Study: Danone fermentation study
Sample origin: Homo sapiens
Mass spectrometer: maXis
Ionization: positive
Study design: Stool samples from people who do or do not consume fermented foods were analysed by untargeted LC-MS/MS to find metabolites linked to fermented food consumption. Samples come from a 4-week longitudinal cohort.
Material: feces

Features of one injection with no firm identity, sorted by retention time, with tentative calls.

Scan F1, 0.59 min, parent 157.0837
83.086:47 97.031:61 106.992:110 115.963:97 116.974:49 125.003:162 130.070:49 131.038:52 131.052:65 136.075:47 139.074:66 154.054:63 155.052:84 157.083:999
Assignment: Ion formula probably C6H14NaO3+. This spectrum alone may not be enough to confirm it.

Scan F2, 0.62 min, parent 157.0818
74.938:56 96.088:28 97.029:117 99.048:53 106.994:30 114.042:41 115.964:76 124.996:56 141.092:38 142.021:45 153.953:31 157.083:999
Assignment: No formula scored well. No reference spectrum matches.

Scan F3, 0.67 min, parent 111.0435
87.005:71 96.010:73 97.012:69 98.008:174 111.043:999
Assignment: Ion formula probably C6H7O2+. A better scan would help confirm this.

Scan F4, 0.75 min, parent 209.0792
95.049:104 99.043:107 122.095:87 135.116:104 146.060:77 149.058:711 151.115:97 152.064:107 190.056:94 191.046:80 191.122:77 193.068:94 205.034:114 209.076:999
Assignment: Mass differences fit C2H4O2 to 149.058. No formula scored well. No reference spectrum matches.

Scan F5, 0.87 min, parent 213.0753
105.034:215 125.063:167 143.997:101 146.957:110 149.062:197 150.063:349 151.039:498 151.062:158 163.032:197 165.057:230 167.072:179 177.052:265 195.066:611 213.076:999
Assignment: Ion formula probably C10H13O5+.

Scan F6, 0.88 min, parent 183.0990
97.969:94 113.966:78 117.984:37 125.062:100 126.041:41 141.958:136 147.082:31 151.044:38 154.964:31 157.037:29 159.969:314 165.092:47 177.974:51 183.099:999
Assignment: Likely inorganic or metal-containing ion. A better scan would help confirm this.

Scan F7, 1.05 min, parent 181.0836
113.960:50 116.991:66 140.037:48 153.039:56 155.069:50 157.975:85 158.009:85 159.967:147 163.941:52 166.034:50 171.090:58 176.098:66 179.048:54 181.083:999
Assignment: Likely inorganic or metal-containing ion. A better scan would help confirm this.

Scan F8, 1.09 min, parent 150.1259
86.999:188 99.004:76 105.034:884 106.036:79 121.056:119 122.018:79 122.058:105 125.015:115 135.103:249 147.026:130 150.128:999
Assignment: Ion formula probably C10H16N+.

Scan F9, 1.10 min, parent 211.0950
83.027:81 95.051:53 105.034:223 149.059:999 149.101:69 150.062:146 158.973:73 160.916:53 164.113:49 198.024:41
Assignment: [M+H]+ of C11H14O4, probably 2-(2-Hydroxyethoxy)ethyl benzoate, O=C(OCCOCCO)c1ccccc1. Likely class: Benzene and substituted derivatives. A better scan would help confirm this.
Annotated peaks: m/z 105.034 C7H5O+ benzoyl; m/z 149.059 C9H9O2+ (*CCOC(=O)c1ccccc1)
Structure candidates for C11H14O4 [M+H]+, most likely first: 2-(2-Hydroxyethoxy)ethyl benzoate, O=C(OCCOCCO)c1ccccc1 (0.76); none of these (0.24)

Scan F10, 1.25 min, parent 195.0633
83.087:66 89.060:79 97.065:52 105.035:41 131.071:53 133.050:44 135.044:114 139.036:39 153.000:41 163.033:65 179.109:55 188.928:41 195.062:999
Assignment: Ion formula probably C8H12NaO4+. A better scan would help confirm this.
Annotated peaks: m/z 89.060 C4H9O2+; m/z 97.065 C6H9O+ (C2H3NaO3 lost); m/z 131.071 C6H11O3+ (C2HNaO lost); m/z 133.050 C5H9O4+ (C3H3Na lost); m/z 135.044 C8H7O2+ (H5NaO2 lost); m/z 139.036 C5H8NaO3+ (C3H4O lost); m/z 195.062 precursor

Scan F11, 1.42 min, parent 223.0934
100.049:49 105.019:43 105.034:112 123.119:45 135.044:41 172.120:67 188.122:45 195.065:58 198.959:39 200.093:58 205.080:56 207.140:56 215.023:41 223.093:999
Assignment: Ion formula probably C10H16NaO4+. A better scan would help confirm this.

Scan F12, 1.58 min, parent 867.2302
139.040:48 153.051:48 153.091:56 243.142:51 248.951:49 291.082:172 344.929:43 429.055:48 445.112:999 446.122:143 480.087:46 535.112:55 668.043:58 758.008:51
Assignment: Ion formula probably C40H44NaO20+.
Annotated peaks: m/z 139.040 C7H7O3+; m/z 153.051 C6H10NaO3+; m/z 153.091 C9H13O2+; m/z 291.082 C13H16NaO6+

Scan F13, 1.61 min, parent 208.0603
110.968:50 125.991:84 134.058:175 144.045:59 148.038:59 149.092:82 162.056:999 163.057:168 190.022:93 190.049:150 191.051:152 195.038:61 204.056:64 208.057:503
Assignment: Mass differences fit H2O to 190.049, CH2O2 to 162.056. No formula scored well. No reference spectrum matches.

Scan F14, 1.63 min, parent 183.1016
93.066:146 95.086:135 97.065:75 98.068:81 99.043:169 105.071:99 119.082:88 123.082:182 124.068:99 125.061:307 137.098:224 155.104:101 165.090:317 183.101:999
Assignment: The ion is C10H15O3+. A better scan would help confirm this.

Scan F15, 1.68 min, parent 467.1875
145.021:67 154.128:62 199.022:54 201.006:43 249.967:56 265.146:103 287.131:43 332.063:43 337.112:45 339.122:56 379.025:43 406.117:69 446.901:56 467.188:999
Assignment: Ion formula probably C23H27N6O3S+. A better scan would help confirm this.

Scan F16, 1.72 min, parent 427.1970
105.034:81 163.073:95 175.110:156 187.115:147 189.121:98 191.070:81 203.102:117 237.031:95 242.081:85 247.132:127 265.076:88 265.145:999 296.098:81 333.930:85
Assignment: The ion is C21H31O9+. A better scan would help confirm this.

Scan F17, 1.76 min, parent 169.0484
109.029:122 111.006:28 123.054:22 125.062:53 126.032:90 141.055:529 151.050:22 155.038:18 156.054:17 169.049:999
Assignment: [M+H]+ of C8H8O4; best candidate, uncertain: 2,6-Dimethoxyquinone, COC1=CC(=O)C=C(OC)C1=O. Likely class: Organooxygen compounds. A better scan would help confirm this.
Annotated peaks: m/z 109.029 C6H5O2+ (C2H4O2 lost); m/z 126.032 C6H6O3+•; m/z 141.055 C7H9O3+ (CO lost); m/z 169.049 precursor
Structure candidates for C8H8O4 [M+H]+, most likely first: 2,6-Dimethoxyquinone, COC1=CC(=O)C=C(OC)C1=O (0.66); 2,5-Dimethoxy-1,4-benzoquinone, COC1=CC(=O)C(OC)=CC1=O (0.07); 3,5-dimethoxycyclohexa-3,5-diene-1,2-dione, COC1=CC(=O)C(=O)C(OC)=C1 (0.03); 4,5-dimethoxycyclohexa-3,5-diene-1,2-dione, COC1=CC(=O)C(=O)C=C1OC (0.03); none of these (0.21)

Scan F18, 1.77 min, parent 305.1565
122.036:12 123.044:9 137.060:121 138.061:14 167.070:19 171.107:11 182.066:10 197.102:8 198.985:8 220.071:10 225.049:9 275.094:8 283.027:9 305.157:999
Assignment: [M+Na]+ of C12H26O7; best candidate, uncertain: Hexaethylene glycol, OCCOCCOCCOCCOCCOCCO. Another ion of the same compound would help confirm this.
Annotated peaks: m/z 123.044 C7H7O2+; m/z 137.060 C8H9O2+; m/z 167.070 C9H11O3+; m/z 197.102 C7H17O6+; m/z 305.157 precursor

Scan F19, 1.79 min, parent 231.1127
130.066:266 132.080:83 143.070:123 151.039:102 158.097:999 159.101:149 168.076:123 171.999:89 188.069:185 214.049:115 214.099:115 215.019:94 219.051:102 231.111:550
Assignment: C13H15N2O2+; most likely C13H14N2O2 as [M+H]+. No structure assigned.
Annotated peaks: m/z 130.066 C9H8N+; m/z 132.080 C9H10N+ (C4H5NO2 lost); m/z 158.097 C11H12N+ (C2H3NO2 lost); m/z 231.111 precursor

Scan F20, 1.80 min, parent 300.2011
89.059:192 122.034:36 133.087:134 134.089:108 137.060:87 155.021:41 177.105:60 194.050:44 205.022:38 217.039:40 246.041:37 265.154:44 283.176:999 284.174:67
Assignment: [M+NH4]+ of C12H26O7; best candidate, uncertain: Hexaethylene glycol, OCCOCCOCCOCCOCCOCCO.
Annotated peaks: m/z 89.059 C4H9O2+; m/z 137.060 C8H9O2+; m/z 283.176 C12H27O7+ (NH3 lost)
Structure candidates for C12H26O7 [M+NH4]+, most likely first: Hexaethylene glycol, OCCOCCOCCOCCOCCOCCO (0.58); none of these (0.42)

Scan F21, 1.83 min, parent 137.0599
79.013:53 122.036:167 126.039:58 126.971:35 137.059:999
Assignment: C8H9O2+; most likely C8H8O2 as [M+H]+. No structure assigned.
Annotated peaks: m/z 122.036 C7H6O2+•; m/z 137.059 precursor
Structure candidates for C8H8O2 [M+H]+, most likely first: 2,3-dimethoxycyclohexa-1,3-dien-5-yne, COc1cc#ccc1OC (0.07); 2,6-dimethoxybicyclo[2.2.0]hexa-1(4),2,5-triene, COc1cc2cc(OC)c1-2 (0.04); none of these (0.89)

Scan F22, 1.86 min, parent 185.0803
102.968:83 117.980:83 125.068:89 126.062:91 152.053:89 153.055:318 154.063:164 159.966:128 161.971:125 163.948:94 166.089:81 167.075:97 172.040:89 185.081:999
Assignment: Ion formula probably C9H13O4+.

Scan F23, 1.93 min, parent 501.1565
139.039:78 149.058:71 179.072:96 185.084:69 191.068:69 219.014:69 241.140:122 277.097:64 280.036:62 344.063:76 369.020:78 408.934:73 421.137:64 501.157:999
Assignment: Ion formula probably C20H30NaO13+. A better scan would help confirm this.

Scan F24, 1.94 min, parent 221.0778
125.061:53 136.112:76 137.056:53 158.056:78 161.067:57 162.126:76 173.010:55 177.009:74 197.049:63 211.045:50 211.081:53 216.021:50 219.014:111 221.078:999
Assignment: Ion formula probably C10H14NaO4+. A better scan would help confirm this.

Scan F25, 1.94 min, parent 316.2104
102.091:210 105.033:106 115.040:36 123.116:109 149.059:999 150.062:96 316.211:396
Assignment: C16H30NO5+; most likely C16H29NO5 as [M+H]+. No structure assigned. A better scan would help confirm this.
Annotated peaks: m/z 102.091 C5H12NO+; m/z 105.033 C7H5O+; m/z 123.116 C9H15+; m/z 149.059 C9H9O2+; m/z 316.211 precursor
Structure candidates for C16H29NO5 [M+H]+, most likely first: COC(=O)CCC(=O)OCCN1C(C)(C)CC(O)CC1(C)C (0.15); COC(=O)CCC(=O)OC1CC(C)(C)N(CCO)C(C)(C)C1 (in silico) (0.04); none of these (0.81)

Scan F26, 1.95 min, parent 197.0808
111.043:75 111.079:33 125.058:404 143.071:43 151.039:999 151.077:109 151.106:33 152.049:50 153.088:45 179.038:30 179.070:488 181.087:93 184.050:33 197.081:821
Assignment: C10H13O4+; most likely C10H12O4 as [M+H]+. No structure assigned. A better scan would help confirm this.
Annotated peaks: m/z 151.039 C8H7O3+ (C2H6O lost); m/z 179.070 C10H11O3+ (H2O lost); m/z 197.081 precursor
Structure candidates for C10H12O4 [M+H]+, most likely first: beta-Hydroxypropiovanillone, COc1cc(C(=O)CCO)ccc1O (0.31); Ethyl vanillate, CCOC(=O)c1ccc(O)c(OC)c1 (0.07); 2,4'-dihydroxy-3'-methoxypropiophenone, COc1cc(C(=O)C(C)O)ccc1O (0.03); none of these (0.59)

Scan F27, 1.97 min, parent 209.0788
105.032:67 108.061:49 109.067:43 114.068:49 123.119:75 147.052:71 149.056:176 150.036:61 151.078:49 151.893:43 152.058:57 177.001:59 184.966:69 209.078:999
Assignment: Ion formula probably C9H14NaO4+. A better scan would help confirm this.

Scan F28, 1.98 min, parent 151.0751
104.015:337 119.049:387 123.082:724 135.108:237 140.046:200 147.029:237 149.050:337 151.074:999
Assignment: C9H11O2+; most likely C9H10O2 as [M+H]+. No structure assigned.

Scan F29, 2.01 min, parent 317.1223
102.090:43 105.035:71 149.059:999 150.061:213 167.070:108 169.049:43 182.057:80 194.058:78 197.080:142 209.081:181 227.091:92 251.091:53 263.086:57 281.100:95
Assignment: Ion formula probably C14H21O8+. This spectrum alone may not be enough to confirm it.
Annotated peaks: m/z 149.059 C9H9O2+; m/z 167.070 C9H11O3+; m/z 169.049 C8H9O4+; m/z 197.080 C10H13O4+; m/z 209.081 C11H13O4+; m/z 227.091 C11H15O5+ (C3H6O3 lost); m/z 251.091 C13H15O5+ (CH6O3 lost); m/z 281.100 C14H17O6+ (2 H2O lost)
